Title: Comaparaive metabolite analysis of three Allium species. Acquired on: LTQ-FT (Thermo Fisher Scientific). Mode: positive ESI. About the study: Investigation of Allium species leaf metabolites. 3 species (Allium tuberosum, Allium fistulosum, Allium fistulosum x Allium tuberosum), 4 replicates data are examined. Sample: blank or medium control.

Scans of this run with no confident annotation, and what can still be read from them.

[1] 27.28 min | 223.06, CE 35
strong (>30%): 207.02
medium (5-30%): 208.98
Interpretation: Reads as siloxane background ion. This scan alone may not settle the call. (p = 0.93)

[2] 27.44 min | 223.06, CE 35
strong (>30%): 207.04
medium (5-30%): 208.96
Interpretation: Reads as siloxane background ion. This scan alone may not settle the call. (p = 0.93)

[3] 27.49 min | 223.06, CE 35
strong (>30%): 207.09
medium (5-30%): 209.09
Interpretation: Reads as siloxane background ion. This scan alone may not settle the call. (p = 0.93)
